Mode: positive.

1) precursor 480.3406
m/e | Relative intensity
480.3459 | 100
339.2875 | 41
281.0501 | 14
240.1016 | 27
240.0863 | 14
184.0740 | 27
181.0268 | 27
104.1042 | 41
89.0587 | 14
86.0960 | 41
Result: Assigned ions: 339.2875 C21H39O3+, 86.0960 C5H12N+. Ion C24H51NO6P+, likely [M+H]+ of C24H50NO6P; structure open. Class: Glycerophospholipids. It comes off at 123 s.

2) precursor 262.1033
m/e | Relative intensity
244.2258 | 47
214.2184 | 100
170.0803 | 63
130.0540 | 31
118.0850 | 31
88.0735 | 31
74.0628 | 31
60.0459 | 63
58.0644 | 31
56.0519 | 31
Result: Small ions: 118.0850 C5H12NO2+, 58.0644 C3H8N+. It comes off at 123 s.

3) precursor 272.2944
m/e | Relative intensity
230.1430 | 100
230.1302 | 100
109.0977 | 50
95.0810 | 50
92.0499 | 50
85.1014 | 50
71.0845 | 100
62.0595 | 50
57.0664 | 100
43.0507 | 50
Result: Assigned ions: 85.1014 C6H13+, 71.0845 C5H11+, 62.0595 C2H8NO+. Best ion formula, uncertain: C17H38NO+. It comes off at 123 s.

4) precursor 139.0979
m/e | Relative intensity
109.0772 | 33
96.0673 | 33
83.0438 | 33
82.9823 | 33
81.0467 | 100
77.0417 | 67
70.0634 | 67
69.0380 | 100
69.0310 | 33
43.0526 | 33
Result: Best ion formula, uncertain: C6H11N4+. A better scan would help confirm this. Much of the strong signal is not assigned to this ion. It comes off at 124 s.

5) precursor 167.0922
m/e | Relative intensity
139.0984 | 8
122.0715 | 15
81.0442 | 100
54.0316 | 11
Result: Main product ions: 139.0984 C6H11N4+, 122.0715 C6H8N3+, 81.0442 C4H5N2+. Tentatively 4-amino-5-formamidomethyl-2-methylpyrimidine, Cc1ncc(CNC=O)c(N)n1 (C7H10N4O, [M+H]+). Class: Diazines. It comes off at 124 s.
Ranked candidates for C7H10N4O [M+H]+: 4-amino-5-formamidomethyl-2-methylpyrimidine, Cc1ncc(CNC=O)c(N)n1 (0.66); none of these (0.34)

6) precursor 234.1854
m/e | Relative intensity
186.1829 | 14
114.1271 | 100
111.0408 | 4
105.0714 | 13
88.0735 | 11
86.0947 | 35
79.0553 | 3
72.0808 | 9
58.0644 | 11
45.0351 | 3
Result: Neutral losses: CH4S to 186.1829. Small ions: 114.1271 C7H16N+, 72.0808 C4H10N+, 58.0644 C3H8N+. It comes off at 124 s.

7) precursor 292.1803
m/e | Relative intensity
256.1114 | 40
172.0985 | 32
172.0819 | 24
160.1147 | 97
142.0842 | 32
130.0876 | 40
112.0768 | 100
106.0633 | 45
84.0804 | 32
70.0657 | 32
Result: The ion is C19H22N3+. A better scan would help confirm this. Much of the strong signal is not assigned to this ion. The spectrum may be mixed. It comes off at 125 s.

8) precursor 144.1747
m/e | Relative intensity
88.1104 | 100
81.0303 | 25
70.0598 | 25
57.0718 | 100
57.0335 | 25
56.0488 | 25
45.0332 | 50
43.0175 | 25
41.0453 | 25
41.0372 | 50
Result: The ion is C9H22N+. A better scan would help confirm this. Much of the strong signal is not assigned to this ion. The spectrum may be mixed. It comes off at 125 s.

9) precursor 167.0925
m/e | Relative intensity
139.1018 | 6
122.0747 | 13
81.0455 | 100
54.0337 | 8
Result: Assigned ions: 81.0455 C4H5N2+, 54.0337 C3H4N+. Tentatively 4-amino-5-formamidomethyl-2-methylpyrimidine, Cc1ncc(CNC=O)c(N)n1 (C7H10N4O, [M+H]+). Class: Diazines. It comes off at 126 s.
Ranked candidates for C7H10N4O [M+H]+: 4-amino-5-formamidomethyl-2-methylpyrimidine, Cc1ncc(CNC=O)c(N)n1 (0.66); none of these (0.34)

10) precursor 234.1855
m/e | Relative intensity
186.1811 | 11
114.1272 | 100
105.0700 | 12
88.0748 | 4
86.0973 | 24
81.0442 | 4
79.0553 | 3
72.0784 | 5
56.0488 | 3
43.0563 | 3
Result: Ranked ion formulas (unconfirmed): C15H24NO+ 0.84. The first would be C15H23NO as [M+H]+. Under C15H24NO+: main product ions: 114.1272 C7H16N+, 86.0973 C5H12N+. It comes off at 126 s.

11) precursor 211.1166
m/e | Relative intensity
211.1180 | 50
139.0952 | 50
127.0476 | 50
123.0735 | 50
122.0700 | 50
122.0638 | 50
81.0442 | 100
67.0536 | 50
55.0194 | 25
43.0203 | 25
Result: Small ions: 81.0442 C4H5N2+. It comes off at 128 s.

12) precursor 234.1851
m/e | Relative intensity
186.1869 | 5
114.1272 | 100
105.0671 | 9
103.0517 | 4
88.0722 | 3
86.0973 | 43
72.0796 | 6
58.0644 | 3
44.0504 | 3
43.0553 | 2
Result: Best ion formula, uncertain: C15H24NO+. This spectrum alone may not be enough to confirm it. It comes off at 128 s.
Ranked candidates for C15H23NO [M+H]+: 5-methyl-N-(2-phenylethyl)hexanamide, CC(C)CCCC(=O)NCCc1ccccc1 (0.09); 4-methyl-N-(2-phenylethyl)hexanamide, CCC(C)CCC(=O)NCCc1ccccc1 (0.04); none of these (0.87)

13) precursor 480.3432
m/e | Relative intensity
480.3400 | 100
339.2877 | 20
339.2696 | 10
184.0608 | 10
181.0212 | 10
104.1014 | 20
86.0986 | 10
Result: Best ion formula, uncertain: C24H51NO6P+. It comes off at 128 s.

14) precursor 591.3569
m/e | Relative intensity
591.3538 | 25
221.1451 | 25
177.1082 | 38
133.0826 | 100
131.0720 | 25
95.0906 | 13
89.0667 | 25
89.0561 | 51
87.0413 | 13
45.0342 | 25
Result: The ion is C26H55O14+. A better scan would help confirm this. Much of the strong signal is not assigned to this ion. It comes off at 129 s.

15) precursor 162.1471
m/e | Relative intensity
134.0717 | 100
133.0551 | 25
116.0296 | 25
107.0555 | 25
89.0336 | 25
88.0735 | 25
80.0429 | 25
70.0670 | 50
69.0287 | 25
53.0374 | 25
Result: Best ion formula, uncertain: C8H20NO2+. A better scan would help confirm this. Much of the strong signal is not assigned to this ion. It comes off at 129 s.

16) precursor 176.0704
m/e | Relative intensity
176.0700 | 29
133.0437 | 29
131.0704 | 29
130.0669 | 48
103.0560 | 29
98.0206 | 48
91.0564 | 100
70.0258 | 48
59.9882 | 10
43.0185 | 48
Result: Best ion formula, uncertain: C10H10NO2+. A better scan would help confirm this. Much of the strong signal is not assigned to this ion. It comes off at 129 s.

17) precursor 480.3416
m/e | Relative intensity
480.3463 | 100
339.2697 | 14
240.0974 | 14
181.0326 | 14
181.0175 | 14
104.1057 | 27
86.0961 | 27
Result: Peaks explained: 240.0974 C8H19NO5P+, 104.1057 C5H14NO+, 86.0961 C5H12N+. A weak lead: LPC O-16:1, C24H50NO6P, [M+H]+. It comes off at 129 s.

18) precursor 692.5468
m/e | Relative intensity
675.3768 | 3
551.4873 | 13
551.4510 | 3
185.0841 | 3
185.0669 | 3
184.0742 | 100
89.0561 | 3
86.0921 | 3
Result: A weak lead: PC O-30:1, C38H76NO7P, [M+H]+. What was isolated is the M+2 isotope of that ion. It comes off at 129 s.

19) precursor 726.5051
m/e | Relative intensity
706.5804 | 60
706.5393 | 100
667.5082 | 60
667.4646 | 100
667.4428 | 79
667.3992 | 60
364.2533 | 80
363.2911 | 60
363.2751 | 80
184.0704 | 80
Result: The ion is C38H74NNaO8P+. Class: Glycerophospholipids. Another ion of the same compound would help confirm this. It comes off at 129 s.

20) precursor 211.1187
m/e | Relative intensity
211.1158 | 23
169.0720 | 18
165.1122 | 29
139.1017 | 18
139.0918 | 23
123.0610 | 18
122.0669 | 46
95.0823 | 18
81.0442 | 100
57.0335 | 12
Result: Ion C9H15N4O2+, likely [M+H]+ of C9H14N4O2; structure open. Class: Diazines. A better scan would help confirm this. It comes off at 130 s.
Ranked candidates for C9H14N4O2 [M+H]+: Cc1ncc(CNC(=O)C(C)O)c(N)n1 (in silico) (0.17); none of these (0.83)

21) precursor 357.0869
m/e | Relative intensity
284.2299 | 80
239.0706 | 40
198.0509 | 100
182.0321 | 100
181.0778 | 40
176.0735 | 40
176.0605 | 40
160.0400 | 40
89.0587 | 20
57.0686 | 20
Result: [M+Na]+ of C16H18N2O4S; probably Penicillin G, CC1(C)SC2C(NC(=O)Cc3ccccc3)C(=O)N2C1C(=O)O or a near isomer. Class: Peptidomimetics. Another ion of the same compound would help confirm this. It comes off at 131 s.

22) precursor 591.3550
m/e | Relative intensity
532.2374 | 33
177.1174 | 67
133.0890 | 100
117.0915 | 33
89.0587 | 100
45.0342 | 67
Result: Likely HO-PEG13-OH, OCCOCCOCCOCCOCCOCCOCCOCCOCCOCCOCCOCCOCCO (C26H54O14, [M+H]+). Class: Organooxygen compounds. A better scan would help confirm this. It comes off at 131 s.
Ranked candidates for C26H54O14 [M+H]+: HO-PEG13-OH, OCCOCCOCCOCCOCCOCCOCCOCCOCCOCCOCCOCCOCCO (0.84); none of these (0.16)

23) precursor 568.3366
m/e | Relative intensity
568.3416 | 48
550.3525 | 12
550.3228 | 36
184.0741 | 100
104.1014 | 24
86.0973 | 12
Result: A weak lead: LPC 22:6, C30H50NO7P, [M+H]+. It comes off at 131 s.

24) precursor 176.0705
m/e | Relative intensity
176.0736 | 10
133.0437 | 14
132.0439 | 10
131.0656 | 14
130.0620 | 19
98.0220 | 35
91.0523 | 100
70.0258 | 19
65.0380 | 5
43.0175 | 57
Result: The ion is C10H10NO2+. May be an in-source fragment. Much of the strong signal is not assigned to this ion. It comes off at 132 s.

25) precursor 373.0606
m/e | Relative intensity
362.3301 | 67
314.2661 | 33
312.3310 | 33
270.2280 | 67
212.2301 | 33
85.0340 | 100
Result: The ion is C16H18KN2O4S+. Another ion of the same compound would help confirm this. Much of the strong signal is not assigned to this ion. It comes off at 132 s.

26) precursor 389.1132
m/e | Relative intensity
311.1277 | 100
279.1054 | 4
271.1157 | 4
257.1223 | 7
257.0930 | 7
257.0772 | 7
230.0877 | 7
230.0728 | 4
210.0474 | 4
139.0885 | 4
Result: Best ion formula, uncertain: C17H22N2NaO5S+. Another ion of the same compound would help confirm this. It comes off at 132 s.

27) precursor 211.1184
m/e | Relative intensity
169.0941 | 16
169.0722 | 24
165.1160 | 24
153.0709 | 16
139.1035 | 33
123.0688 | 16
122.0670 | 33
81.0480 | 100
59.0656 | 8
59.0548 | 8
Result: The ion is C9H15N4O2+. A better scan would help confirm this. Much of the strong signal is not assigned to this ion. It comes off at 133 s.

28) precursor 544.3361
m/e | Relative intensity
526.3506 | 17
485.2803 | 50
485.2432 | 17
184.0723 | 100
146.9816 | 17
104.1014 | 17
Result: The ion is C28H51NO7P+. A better scan would help confirm this. It comes off at 133 s.

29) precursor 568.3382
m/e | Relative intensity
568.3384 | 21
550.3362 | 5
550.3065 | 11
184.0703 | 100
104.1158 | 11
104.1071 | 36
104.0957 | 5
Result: The ion is C30H51NO7P+. A better scan would help confirm this. It comes off at 133 s.

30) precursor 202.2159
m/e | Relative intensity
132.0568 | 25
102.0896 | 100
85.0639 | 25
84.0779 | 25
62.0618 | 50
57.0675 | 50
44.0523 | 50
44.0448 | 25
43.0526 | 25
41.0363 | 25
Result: Best ion formula, uncertain: C12H28NO+. A better scan would help confirm this. Much of the strong signal is not assigned to this ion. The spectrum may be mixed. It comes off at 133 s.

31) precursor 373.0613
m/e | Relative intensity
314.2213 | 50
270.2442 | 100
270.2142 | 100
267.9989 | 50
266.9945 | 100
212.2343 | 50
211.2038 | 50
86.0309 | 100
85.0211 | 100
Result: The ion is C16H18KN2O4S+. Another ion of the same compound would help confirm this. Much of the strong signal is not assigned to this ion. It comes off at 134 s.

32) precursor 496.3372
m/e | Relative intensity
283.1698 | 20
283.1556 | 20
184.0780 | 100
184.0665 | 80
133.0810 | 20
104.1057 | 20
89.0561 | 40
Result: Best ion formula, uncertain: C24H51NO7P+. Much of the strong signal is not assigned to this ion. The spectrum may be mixed. It comes off at 134 s.

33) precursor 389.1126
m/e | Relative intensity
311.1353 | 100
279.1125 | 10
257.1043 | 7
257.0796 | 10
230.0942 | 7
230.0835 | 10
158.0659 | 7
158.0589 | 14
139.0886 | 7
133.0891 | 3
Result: Tentatively COC(=O)C(NC(=O)Cc1ccccc1)C1NC(C(=O)O)C(C)(C)S1 (C17H22N2O5S, [M+Na]+). Class: Carboxylic acids and derivatives. A better scan would help confirm this. It comes off at 134 s.
Ranked candidates for C17H22N2O5S [M+Na]+: COC(=O)C(NC(=O)Cc1ccccc1)C1NC(C(=O)O)C(C)(C)S1 (0.65); none of these (0.35)

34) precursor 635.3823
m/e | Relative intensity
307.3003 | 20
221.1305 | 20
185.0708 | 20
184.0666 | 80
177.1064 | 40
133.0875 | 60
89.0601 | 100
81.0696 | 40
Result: Peaks explained: 307.3003 C21H39O+, 221.1305 C17H17+, 89.0601 C4H9O2+, 81.0696 C6H9+. Likely HO-PEG14-OH, OCCOCCOCCOCCOCCOCCOCCOCCOCCOCCOCCOCCOCCOCCO (C28H58O15, [M+H]+). It comes off at 134 s.

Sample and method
Sample origin: Homo sapiens
Mass spectrometer: ABI Sciex 6600 TripleTOF
Genotype: circLARP2 knockout
Material: Cultured cells
Strain: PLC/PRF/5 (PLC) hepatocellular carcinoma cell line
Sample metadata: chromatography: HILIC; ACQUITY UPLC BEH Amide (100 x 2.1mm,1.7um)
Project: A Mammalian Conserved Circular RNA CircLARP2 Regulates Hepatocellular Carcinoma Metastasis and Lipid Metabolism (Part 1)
